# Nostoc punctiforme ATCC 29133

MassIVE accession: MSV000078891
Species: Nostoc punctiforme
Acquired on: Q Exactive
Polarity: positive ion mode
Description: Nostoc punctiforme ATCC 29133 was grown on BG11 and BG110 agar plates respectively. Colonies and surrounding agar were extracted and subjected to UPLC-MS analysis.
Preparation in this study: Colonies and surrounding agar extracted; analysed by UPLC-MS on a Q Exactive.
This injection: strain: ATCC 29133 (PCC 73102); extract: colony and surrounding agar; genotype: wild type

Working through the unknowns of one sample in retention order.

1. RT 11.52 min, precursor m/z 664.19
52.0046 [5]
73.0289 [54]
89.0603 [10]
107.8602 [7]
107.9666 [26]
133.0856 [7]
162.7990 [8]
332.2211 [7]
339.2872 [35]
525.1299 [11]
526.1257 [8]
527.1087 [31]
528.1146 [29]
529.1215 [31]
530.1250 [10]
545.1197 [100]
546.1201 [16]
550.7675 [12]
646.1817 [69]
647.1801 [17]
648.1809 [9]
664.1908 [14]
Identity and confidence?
By mass alone: 89.0603 C4H9O2+, 73.0289 C3H5O2+.

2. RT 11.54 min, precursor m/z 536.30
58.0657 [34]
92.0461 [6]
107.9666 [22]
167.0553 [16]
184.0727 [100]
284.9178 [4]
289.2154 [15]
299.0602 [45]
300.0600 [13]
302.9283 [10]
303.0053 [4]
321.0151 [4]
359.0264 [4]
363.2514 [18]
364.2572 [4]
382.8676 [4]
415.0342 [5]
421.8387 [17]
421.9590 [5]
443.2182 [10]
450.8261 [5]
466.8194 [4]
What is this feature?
By mass alone: 58.0657 C3H8N+.

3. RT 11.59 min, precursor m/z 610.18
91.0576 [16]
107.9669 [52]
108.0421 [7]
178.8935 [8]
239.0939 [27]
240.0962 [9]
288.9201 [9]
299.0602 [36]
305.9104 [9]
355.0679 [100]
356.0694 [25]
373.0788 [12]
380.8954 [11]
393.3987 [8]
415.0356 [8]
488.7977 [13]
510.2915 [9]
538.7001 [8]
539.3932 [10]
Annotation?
Likely siloxane background ion. Confidence 0.95.

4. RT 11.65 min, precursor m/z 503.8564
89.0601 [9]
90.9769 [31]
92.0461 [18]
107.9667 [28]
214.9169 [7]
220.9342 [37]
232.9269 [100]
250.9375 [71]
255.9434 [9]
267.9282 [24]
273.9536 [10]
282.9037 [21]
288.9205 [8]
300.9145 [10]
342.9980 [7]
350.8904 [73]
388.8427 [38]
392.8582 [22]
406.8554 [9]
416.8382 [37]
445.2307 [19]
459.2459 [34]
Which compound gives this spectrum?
Likely inorganic or metal-containing ion. Confidence 0.80.

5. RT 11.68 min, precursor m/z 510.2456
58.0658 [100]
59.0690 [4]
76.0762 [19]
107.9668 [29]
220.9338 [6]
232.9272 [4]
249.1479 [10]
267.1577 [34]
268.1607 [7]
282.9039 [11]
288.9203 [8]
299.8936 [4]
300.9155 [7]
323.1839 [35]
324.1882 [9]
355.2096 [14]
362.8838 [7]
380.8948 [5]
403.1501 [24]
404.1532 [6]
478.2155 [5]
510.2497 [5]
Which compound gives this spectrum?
By mass alone: 76.0762 C3H10NO+, 58.0658 C3H8N+.

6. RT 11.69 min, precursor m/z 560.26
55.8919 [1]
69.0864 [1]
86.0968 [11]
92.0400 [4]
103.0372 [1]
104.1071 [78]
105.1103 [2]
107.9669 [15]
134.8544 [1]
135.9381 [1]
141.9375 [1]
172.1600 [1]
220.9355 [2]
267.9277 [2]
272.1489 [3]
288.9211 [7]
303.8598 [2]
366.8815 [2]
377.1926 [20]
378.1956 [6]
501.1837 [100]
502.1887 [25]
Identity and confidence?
By mass alone: 104.1071 C5H14NO+, 86.0968 C5H12N+.

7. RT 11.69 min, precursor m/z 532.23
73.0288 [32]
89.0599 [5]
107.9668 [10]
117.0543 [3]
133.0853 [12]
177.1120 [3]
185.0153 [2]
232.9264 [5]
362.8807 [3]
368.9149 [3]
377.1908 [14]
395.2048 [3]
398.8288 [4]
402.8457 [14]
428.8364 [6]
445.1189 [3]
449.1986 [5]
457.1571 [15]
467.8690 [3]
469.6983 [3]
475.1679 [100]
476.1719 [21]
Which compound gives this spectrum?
By mass alone: 89.0599 C4H9O2+, 73.0288 C3H5O2+.

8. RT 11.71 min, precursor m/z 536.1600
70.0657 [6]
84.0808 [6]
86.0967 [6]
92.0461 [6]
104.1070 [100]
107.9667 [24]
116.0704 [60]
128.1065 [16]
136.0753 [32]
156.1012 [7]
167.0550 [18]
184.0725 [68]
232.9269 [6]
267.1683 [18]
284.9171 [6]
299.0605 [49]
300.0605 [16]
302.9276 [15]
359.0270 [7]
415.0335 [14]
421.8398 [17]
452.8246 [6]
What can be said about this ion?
By mass alone: 116.0704 C5H10NO2+, 104.1070 C5H14NO+, 86.0967 C5H12N+, 84.0808 C5H10N+, 70.0657 C4H8N+.

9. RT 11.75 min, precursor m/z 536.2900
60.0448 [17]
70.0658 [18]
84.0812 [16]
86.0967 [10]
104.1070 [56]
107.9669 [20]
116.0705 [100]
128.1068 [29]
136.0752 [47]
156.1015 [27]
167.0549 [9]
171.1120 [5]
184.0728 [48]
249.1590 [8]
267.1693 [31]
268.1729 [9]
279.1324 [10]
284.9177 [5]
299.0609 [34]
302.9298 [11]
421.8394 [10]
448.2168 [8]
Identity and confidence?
By mass alone: 116.0705 C5H10NO2+, 104.1070 C5H14NO+, 84.0812 C5H10N+, 70.0658 C4H8N+, 60.0448 C2H6NO+.

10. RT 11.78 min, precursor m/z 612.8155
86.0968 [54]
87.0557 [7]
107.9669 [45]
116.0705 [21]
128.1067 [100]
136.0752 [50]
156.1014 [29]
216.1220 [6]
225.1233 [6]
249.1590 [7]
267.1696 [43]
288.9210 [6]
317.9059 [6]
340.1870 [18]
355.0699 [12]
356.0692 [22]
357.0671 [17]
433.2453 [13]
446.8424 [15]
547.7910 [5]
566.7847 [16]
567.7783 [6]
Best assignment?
By mass alone: 116.0705 C5H10NO2+, 87.0557 C3H7N2O+, 86.0968 C5H12N+.

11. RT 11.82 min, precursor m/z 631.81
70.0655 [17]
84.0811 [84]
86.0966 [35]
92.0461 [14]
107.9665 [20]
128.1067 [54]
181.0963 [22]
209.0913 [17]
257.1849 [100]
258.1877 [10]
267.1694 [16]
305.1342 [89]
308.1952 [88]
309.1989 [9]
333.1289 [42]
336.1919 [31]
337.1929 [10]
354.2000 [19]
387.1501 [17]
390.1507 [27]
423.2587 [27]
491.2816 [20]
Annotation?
By mass alone: 86.0966 C5H12N+, 84.0811 C5H10N+, 70.0655 C4H8N+.

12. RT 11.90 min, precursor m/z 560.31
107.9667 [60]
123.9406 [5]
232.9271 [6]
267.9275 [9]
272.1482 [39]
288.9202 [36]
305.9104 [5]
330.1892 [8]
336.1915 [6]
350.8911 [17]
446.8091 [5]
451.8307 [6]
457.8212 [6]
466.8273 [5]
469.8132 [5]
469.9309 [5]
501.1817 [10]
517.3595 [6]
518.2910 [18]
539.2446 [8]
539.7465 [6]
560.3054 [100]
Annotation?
No confident match or formula.

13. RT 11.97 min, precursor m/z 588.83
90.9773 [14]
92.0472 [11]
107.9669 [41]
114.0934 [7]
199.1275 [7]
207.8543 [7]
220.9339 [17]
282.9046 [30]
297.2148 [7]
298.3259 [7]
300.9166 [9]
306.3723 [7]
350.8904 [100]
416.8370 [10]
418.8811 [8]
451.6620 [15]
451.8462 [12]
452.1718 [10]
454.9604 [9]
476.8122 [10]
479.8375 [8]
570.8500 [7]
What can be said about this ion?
Likely inorganic or metal-containing ion. Confidence 0.65.

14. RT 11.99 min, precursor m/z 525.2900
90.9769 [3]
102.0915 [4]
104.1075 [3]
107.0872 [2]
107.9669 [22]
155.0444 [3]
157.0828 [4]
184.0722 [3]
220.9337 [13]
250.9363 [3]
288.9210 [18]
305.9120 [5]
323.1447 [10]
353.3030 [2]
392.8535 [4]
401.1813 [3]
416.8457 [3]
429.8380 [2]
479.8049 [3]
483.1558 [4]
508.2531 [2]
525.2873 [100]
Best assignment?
By mass alone: 104.1075 C5H14NO+, 102.0915 C5H12NO+.

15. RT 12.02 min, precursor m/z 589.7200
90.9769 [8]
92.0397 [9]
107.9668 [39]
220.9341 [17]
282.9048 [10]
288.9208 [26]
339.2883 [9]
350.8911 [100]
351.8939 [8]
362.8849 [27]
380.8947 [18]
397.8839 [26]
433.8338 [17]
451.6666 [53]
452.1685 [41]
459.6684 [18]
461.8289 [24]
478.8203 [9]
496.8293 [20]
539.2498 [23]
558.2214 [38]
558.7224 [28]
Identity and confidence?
Likely inorganic or metal-containing ion. Confidence 0.80.

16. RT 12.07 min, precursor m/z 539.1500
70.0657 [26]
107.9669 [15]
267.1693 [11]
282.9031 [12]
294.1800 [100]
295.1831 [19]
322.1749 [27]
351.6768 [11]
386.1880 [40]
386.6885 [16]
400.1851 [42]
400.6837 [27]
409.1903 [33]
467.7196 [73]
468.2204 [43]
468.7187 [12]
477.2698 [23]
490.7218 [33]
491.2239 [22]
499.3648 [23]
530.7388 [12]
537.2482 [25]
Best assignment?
By mass alone: 70.0657 C4H8N+.

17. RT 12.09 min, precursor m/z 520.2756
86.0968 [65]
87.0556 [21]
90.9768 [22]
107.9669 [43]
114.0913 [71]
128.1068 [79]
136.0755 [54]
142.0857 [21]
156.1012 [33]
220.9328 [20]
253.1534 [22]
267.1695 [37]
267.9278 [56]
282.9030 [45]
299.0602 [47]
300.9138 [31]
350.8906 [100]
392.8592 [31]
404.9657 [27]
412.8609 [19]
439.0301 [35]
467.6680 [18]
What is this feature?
By mass alone: 87.0556 C3H7N2O+, 86.0968 C5H12N+.

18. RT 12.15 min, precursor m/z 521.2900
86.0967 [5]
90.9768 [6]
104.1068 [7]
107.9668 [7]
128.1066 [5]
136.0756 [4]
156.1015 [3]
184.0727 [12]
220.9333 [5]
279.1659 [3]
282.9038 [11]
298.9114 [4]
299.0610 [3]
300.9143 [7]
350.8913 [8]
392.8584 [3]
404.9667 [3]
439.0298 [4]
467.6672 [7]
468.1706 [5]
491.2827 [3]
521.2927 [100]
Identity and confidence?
By mass alone: 104.1068 C5H14NO+, 86.0967 C5H12N+.

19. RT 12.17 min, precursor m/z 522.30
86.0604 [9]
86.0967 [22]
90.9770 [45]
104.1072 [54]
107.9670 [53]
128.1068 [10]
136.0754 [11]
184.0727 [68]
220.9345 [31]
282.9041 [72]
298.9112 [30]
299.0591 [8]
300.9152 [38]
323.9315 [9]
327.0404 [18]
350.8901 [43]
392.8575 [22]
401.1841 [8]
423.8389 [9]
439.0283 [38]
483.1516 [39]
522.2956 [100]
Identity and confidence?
By mass alone: 104.1072 C5H14NO+, 86.0967 C5H12N+, 86.0604 C4H8NO+.

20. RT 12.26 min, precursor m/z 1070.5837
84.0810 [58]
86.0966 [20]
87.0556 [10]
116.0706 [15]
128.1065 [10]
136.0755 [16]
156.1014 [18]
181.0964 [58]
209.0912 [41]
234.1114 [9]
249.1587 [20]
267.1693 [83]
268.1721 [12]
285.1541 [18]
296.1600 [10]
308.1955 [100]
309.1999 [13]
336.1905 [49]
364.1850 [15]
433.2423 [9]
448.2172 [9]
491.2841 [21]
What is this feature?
By mass alone: 116.0706 C5H10NO2+, 87.0556 C3H7N2O+, 86.0966 C5H12N+, 84.0810 C5H10N+.

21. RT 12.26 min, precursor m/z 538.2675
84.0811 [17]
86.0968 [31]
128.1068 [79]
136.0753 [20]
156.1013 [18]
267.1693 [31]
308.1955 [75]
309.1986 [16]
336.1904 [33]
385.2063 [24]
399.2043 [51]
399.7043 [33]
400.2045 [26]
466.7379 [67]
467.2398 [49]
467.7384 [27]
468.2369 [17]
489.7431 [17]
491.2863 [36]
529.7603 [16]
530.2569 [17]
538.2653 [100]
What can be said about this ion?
By mass alone: 86.0968 C5H12N+, 84.0811 C5H10N+.

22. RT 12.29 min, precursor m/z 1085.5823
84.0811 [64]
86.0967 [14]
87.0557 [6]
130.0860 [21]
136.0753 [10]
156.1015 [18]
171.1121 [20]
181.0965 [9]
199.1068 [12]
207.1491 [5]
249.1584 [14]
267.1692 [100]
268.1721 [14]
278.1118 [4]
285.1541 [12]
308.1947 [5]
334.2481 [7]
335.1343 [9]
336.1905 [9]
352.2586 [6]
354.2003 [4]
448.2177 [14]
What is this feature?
By mass alone: 87.0557 C3H7N2O+, 86.0967 C5H12N+, 84.0811 C5H10N+.
